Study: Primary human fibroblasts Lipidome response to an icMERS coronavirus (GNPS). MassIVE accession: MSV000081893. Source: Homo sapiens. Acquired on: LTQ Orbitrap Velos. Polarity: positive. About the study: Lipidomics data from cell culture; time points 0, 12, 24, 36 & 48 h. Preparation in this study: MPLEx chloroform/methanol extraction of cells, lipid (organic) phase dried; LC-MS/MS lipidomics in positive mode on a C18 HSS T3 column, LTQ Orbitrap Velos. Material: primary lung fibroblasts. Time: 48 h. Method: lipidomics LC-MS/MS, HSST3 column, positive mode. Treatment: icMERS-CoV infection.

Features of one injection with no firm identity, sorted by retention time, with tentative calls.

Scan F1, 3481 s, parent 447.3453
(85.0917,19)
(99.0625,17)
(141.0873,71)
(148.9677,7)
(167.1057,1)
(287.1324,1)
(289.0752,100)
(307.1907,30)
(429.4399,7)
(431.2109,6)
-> Ion formula probably C28H47O4+. This scan alone may not settle the call. Much of the strong signal is not assigned to this ion.

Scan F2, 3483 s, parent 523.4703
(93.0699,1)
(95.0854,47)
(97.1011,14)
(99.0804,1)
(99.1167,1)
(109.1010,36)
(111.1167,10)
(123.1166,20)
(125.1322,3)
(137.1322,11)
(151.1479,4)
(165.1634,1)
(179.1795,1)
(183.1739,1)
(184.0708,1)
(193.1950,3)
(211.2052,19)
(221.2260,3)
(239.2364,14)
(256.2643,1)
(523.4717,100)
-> Ion formula probably C33H63O4+.
Peak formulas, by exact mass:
- 523.4717 C33H63O4+ (precursor)
- 239.2364 C16H31O+
- 221.2260 C16H29+
- 211.2052 C14H27O+
- 193.1950 C14H25+
- 151.1479 C11H19+
- 137.1322 C10H17+
- 125.1322 C9H17+
- 123.1166 C9H15+
- 111.1167 C8H15+
- 109.1010 C8H13+
- 97.1011 C7H13+
- 95.0854 C7H11+

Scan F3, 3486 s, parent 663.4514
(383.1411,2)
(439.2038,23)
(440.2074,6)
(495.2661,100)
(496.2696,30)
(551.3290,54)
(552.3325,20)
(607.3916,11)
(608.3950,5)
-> Likely Tris(2,4-di-tert-butylphenyl)phosphate, CC(C)(C)c1ccc(OP(=O)(Oc2ccc(C(C)(C)C)cc2C(C)(C)C)Oc2ccc(C(C)(C)C)cc2C(C)(C)C)c(C(C)(C)C)c1 or a close isomer (C42H63O4P, [M+H]+). Class: Organic phosphoric acids and derivatives. Estimated probability 0.76.
Chance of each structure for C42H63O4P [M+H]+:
- Tris(2,4-di-tert-butylphenyl)phosphate, CC(C)(C)c1ccc(OP(=O)(Oc2ccc(C(C)(C)C)cc2C(C)(C)C)Oc2ccc(C(C)(C)C)cc2C(C)(C)C)c(C(C)(C)C)c1 0.47
- none of these 0.53
Peak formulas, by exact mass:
- 607.3916 C38H56O4P+ loss of C4H8
- 551.3290 C34H48O4P+
- 495.2661 C30H40O4P+
- 439.2038 C26H32O4P+

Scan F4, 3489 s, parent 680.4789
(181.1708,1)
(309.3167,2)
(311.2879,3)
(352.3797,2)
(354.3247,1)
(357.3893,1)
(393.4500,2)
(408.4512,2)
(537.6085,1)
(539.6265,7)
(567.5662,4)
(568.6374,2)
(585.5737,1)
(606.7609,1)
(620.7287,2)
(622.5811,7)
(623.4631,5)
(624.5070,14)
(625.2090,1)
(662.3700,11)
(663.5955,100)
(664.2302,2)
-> Ion formula probably C42H67NO4P+. This ion alone may not settle the call. Much of the strong signal is not assigned to this ion.

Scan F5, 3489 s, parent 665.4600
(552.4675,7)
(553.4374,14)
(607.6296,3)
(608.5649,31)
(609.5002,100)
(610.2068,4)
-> Ion formula probably C42H64O4P+. The selected precursor is its M+2 isotope peak.

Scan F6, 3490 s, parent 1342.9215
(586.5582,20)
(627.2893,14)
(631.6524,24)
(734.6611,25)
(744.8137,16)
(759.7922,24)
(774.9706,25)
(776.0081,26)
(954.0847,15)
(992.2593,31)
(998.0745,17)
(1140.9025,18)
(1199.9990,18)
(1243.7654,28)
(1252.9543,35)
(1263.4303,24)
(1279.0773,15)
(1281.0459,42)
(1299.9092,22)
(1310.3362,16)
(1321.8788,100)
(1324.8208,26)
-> The ion is C84H130NO8P2+. This ion alone may not settle the call. Much of the strong signal is not assigned to this ion.

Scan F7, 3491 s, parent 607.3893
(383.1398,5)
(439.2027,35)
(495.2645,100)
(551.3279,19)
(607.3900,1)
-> Ion C38H56O4P+, likely [M+H]+ of C38H55O4P; structure open. Class: Organic phosphoric acids and derivatives. Estimated probability 0.88.
Chance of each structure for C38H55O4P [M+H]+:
- CC(C)(C)c1ccc(OP(=O)(Oc2ccc(C(C)(C)C)cc2C(C)(C)C)Oc2ccc(C(C)(C)C)cc2C(C)(C)C)cc1 (in silico) 0.16
- (2-tert-butylphenyl) bis(2,4-ditert-butylphenyl) phosphate, CC(C)(C)c1ccc(OP(=O)(Oc2ccccc2C(C)(C)C)Oc2ccc(C(C)(C)C)cc2C(C)(C)C)c(C(C)(C)C)c1 0.04
- none of these 0.80
Peak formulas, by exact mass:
- 607.3900 C38H56O4P+ (precursor)
- 551.3279 C34H48O4P+ loss of C4H8
- 495.2645 C30H40O4P+
- 439.2027 C26H32O4P+
- 383.1398 C22H24O4P+

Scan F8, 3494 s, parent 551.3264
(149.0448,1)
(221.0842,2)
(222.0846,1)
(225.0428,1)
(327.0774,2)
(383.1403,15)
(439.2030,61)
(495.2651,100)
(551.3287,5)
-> [M+H]+ of C34H47O4P; a weak lead is bis(2,4-ditert-butylphenyl) phenyl phosphate, CC(C)(C)c1ccc(OP(=O)(Oc2ccccc2)Oc2ccc(C(C)(C)C)cc2C(C)(C)C)c(C(C)(C)C)c1 or something close to it. Class: Organic phosphoric acids and derivatives. Estimated probability 0.52.
Chance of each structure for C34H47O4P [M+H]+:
- bis(2,4-ditert-butylphenyl) phenyl phosphate, CC(C)(C)c1ccc(OP(=O)(Oc2ccccc2)Oc2ccc(C(C)(C)C)cc2C(C)(C)C)c(C(C)(C)C)c1 0.35
- none of these 0.65
Peak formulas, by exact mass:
- 551.3287 C34H48O4P+ (precursor)
- 495.2651 C30H40O4P+ loss of C4H8
- 439.2030 C26H32O4P+
- 383.1403 C22H24O4P+

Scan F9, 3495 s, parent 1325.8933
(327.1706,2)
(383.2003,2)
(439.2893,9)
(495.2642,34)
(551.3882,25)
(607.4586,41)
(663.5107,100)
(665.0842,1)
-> The ion is C84H127O8P2+. This ion alone may not settle the call. Much of the strong signal is not assigned to this ion.

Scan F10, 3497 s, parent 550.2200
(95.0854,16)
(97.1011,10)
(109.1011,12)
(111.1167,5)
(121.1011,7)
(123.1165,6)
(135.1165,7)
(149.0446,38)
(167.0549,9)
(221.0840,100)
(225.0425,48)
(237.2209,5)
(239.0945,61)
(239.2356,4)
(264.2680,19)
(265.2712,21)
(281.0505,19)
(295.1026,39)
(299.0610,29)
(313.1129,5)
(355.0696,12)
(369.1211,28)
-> Fragments with one fitting formula: 135.1165 C10H15+, 123.1165 C9H15+, 121.1011 C9H13+, 111.1167 C8H15+, 109.1011 C8H13+, 97.1011 C7H13+, 95.0854 C7H11+. Formula: undetermined. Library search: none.

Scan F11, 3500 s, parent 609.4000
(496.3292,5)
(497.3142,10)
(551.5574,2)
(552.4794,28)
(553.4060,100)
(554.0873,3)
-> Ion formula probably C38H56O4P+. The selected precursor is its M+2 isotope peak.

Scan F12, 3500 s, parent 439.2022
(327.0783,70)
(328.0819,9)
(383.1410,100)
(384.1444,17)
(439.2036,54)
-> Ion C26H32O4P+, likely [M+H]+ of C26H31O4P; structure open. Estimated probability 0.78.
Chance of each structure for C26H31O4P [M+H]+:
- bis(4-tert-butylphenyl) phenyl phosphate, CC(C)(C)c1ccc(OP(=O)(Oc2ccccc2)Oc2ccc(C(C)(C)C)cc2)cc1 0.30
- bis(2-tert-butylphenyl) phenyl phosphate, CC(C)(C)c1ccccc1OP(=O)(Oc1ccccc1)Oc1ccccc1C(C)(C)C 0.12
- (2,4-ditert-butylphenyl) diphenyl phosphate, CC(C)(C)c1ccc(OP(=O)(Oc2ccccc2)Oc2ccccc2)c(C(C)(C)C)c1 0.03
- none of these 0.55
Peak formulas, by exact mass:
- 439.2036 C26H32O4P+ (precursor)
- 383.1410 C22H24O4P+ loss of C4H8
- 327.0783 C18H16O4P+

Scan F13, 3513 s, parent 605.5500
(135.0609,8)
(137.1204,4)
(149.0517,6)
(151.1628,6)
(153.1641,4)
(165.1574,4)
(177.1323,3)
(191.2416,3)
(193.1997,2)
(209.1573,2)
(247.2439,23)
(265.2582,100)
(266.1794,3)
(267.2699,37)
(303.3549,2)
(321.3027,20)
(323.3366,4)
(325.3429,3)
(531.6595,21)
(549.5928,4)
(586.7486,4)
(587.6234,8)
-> Ion formula probably C39H73O4+.

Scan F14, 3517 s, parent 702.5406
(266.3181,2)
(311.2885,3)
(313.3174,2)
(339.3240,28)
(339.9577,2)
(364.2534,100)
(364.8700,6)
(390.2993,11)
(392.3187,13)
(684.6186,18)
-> Ion formula probably C39H77NO7P+. Class: Glycerophospholipids. Estimated probability 0.82.
Peak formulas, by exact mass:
- 339.3240 C22H43O2+

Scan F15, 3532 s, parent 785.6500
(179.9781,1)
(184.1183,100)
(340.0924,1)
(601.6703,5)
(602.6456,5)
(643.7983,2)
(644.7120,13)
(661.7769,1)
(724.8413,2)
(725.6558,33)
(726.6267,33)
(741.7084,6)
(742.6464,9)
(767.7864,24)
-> Ion formula probably C45H90N2O6P+. Much of the strong signal is not assigned to this ion.

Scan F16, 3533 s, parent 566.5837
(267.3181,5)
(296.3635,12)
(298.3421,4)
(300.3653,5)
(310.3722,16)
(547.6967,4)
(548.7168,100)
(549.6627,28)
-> The ion is C37H76NO2+. This scan alone may not settle the call.

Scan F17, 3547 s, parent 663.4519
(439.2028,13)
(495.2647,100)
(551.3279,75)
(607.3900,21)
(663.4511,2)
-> Likely Tris(2,4-di-tert-butylphenyl)phosphate, CC(C)(C)c1ccc(OP(=O)(Oc2ccc(C(C)(C)C)cc2C(C)(C)C)Oc2ccc(C(C)(C)C)cc2C(C)(C)C)c(C(C)(C)C)c1 or a close isomer (C42H63O4P, [M+H]+). Class: Organic phosphoric acids and derivatives. Estimated probability 0.75.
Chance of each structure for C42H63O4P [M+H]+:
- Tris(2,4-di-tert-butylphenyl)phosphate, CC(C)(C)c1ccc(OP(=O)(Oc2ccc(C(C)(C)C)cc2C(C)(C)C)Oc2ccc(C(C)(C)C)cc2C(C)(C)C)c(C(C)(C)C)c1 0.40
- tris(3,5-ditert-butylphenyl) phosphate, CC(C)(C)c1cc(OP(=O)(Oc2cc(C(C)(C)C)cc(C(C)(C)C)c2)Oc2cc(C(C)(C)C)cc(C(C)(C)C)c2)cc(C(C)(C)C)c1 0.04
- none of these 0.56
Peak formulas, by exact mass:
- 663.4511 C42H64O4P+ (precursor)
- 607.3900 C38H56O4P+ loss of C4H8
- 551.3279 C34H48O4P+
- 495.2647 C30H40O4P+
- 439.2028 C26H32O4P+

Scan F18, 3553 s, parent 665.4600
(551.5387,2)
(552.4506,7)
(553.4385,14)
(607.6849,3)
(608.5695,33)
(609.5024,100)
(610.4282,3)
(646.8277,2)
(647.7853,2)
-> Ion formula probably C42H64O4P+. The selected precursor is its M+2 isotope peak.

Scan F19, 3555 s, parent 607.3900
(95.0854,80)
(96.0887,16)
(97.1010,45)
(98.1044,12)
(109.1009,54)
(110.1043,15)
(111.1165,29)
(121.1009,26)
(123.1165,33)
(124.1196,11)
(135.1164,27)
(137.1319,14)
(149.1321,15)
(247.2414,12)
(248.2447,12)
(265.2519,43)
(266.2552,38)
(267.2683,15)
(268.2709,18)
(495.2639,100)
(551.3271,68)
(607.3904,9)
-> Ion C38H56O4P+, likely [M+H]+ of C38H55O4P; structure open. Estimated probability 0.79.
Chance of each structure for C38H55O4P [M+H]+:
- CC(C)(C)c1ccc(OP(=O)(Oc2ccc(C(C)(C)C)cc2C(C)(C)C)Oc2ccc(C(C)(C)C)cc2C(C)(C)C)cc1 (in silico) 0.15
- (2-tert-butylphenyl) bis(2,4-ditert-butylphenyl) phosphate, CC(C)(C)c1ccc(OP(=O)(Oc2ccccc2C(C)(C)C)Oc2ccc(C(C)(C)C)cc2C(C)(C)C)c(C(C)(C)C)c1 0.06
- none of these 0.79
Peak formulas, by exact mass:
- 607.3904 C38H56O4P+ (precursor)
- 551.3271 C34H48O4P+ loss of C4H8
- 495.2639 C30H40O4P+
- 267.2683 C18H35O+
- 265.2519 C18H33O+
- 247.2414 C18H31+
- 149.1321 C11H17+
- 137.1319 C10H17+
- 135.1164 C10H15+
- 123.1165 C9H15+
- 121.1009 C9H13+
- 111.1165 C8H15+
- 109.1009 C8H13+
- 97.1010 C7H13+
- 95.0854 C7H11+

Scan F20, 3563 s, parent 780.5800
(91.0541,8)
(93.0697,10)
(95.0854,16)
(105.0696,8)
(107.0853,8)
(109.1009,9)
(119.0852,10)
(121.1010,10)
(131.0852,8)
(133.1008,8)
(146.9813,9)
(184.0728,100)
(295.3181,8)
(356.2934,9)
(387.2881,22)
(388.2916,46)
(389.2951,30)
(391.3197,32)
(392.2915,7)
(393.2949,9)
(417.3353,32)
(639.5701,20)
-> Ion formula probably C45H81NO7P+. The selected precursor is its M+2 isotope peak. Estimated probability 0.54.

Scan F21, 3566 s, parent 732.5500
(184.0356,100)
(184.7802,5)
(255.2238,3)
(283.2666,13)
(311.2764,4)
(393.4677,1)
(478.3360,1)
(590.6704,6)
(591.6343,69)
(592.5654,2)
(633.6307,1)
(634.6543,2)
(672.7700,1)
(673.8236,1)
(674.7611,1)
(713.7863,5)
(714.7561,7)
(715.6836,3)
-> Ion formula probably C40H79NO8P+. This scan alone may not settle the call. Estimated probability 0.70.
Peak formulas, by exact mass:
- 184.0356 C4H11NO5P+

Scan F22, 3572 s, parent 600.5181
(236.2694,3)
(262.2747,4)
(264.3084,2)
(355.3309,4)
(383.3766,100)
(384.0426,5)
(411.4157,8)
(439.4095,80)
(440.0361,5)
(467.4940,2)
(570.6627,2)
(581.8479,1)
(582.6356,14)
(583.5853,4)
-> The ion is C35H70NO6+. Class: Glycerolipids. This scan alone may not settle the call. Estimated probability 0.98.
